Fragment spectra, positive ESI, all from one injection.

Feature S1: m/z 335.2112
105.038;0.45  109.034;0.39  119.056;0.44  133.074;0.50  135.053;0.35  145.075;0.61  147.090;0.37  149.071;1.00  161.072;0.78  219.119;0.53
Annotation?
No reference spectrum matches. No formula scored well. RT = 3.6 min

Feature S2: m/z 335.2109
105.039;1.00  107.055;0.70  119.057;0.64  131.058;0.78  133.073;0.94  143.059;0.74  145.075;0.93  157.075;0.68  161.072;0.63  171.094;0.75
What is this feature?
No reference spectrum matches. No formula scored well. RT = 3.4 min

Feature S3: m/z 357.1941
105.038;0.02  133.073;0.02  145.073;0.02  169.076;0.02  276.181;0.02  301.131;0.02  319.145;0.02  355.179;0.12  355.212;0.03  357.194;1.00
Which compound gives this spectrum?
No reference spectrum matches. Candidate ion formulas, none certain: C17H30N2O4P+ 0.48. Losses from the precursor: C4H8 to 301.131. RT = 3.5 min

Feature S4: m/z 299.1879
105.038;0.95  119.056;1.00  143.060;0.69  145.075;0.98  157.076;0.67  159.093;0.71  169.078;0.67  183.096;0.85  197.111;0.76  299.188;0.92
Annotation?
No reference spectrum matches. No formula scored well. Fragments with one fitting formula: 157.076 C10H9N2+, 143.060 C9H7N2+. RT = 3.4 min

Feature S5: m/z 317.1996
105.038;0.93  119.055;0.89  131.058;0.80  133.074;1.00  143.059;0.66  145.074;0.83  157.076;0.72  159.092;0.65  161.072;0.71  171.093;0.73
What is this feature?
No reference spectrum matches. No formula scored well. Fragments with one fitting formula: 159.092 C10H11N2+, 157.076 C10H9N2+. Often a marker: 159.092 (tryptophan immonium); isomers are possible. RT = 3.6 min

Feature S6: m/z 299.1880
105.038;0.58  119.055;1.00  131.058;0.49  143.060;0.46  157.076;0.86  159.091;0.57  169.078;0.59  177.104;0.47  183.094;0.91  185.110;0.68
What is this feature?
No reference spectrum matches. No formula scored well. Fragments with one fitting formula: 159.091 C10H11N2+, 157.076 C10H9N2+, 143.060 C9H7N2+. Often a marker: 159.091 (tryptophan immonium); isomers are possible. RT = 3.4 min

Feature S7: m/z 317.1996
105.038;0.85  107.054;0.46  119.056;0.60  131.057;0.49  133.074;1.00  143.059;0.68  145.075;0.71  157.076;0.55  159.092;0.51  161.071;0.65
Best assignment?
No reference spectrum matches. No formula scored well. Fragments with one fitting formula: 159.092 C10H11N2+, 157.076 C10H9N2+. Often a marker: 159.092 (tryptophan immonium); isomers are possible. RT = 3.4 min

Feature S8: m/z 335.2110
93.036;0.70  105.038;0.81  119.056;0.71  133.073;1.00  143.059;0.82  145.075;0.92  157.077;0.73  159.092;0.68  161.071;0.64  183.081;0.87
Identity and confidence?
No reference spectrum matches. No formula scored well. Fragments with one fitting formula: 159.092 C10H11N2+, 157.077 C10H9N2+. Often a marker: 159.092 (tryptophan immonium); isomers are possible. RT = 3.4 min

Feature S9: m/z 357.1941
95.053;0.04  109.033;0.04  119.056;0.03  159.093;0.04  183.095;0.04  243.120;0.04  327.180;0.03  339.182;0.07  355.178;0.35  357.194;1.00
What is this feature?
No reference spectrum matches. Candidate ion formulas, none certain: C17H30N2O4P+ 0.70. Top candidate: [M+H]+ of C17H29N2O4P. Losses from the precursor: H2O to 339.182. RT = 3.6 min

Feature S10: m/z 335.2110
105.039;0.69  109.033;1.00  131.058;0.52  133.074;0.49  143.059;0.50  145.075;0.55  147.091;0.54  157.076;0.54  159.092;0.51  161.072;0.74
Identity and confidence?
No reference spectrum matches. No formula scored well. Fragments with one fitting formula: 157.076 C10H9N2+, 145.075 C9H9N2+. RT = 3.6 min

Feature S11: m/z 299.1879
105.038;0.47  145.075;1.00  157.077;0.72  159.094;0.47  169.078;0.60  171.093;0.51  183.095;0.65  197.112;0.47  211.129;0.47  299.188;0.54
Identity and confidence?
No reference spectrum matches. No formula scored well. Fragments with one fitting formula: 157.077 C10H9N2+. RT = 3.5 min

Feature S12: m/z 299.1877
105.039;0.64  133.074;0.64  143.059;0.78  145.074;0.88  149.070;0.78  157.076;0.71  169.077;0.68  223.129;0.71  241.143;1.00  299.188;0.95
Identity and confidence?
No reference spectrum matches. No formula scored well. Fragments with one fitting formula: 157.076 C10H9N2+. RT = 3.4 min

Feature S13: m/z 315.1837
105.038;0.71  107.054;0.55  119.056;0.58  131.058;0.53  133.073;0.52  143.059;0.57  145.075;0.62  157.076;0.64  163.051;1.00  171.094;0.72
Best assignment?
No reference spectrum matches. No formula scored well. Fragments with one fitting formula: 157.076 C10H9N2+. RT = 3.5 min

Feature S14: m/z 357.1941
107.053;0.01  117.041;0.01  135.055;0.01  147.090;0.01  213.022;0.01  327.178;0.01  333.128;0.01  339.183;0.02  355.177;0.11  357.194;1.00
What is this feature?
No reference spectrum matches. Candidate ion formulas, none certain: C17H30N2O4P+ 0.75. Top candidate: [M+H]+ of C17H29N2O4P. Assuming C17H30N2O4P+: main product ions: 339.183 C17H28N2O3P+, 135.055 C7H7N2O+. Losses from the precursor: H2O to 339.183. RT = 3.4 min

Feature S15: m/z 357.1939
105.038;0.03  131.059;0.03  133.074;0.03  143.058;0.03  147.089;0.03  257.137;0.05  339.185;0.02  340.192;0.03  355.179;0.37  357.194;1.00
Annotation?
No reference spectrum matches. Candidate ion formulas, none certain: C17H30N2O4P+ 0.39. RT = 3.6 min

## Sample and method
Organism: Sarcophyton glaucum
MS platform: maXis
Strain: S. glaucum clade D
Method: C18 reverse phase, ESI positive, maXis
Setting: Siaies Tunnel
Extract: dichloromethane-methanol (1:1)
Latitude and longitude as deposited: 7.31 N, 134.23 E
Material: soft coral crude extract
Dataset: Sarcophyton coral samples from Palau
MassIVE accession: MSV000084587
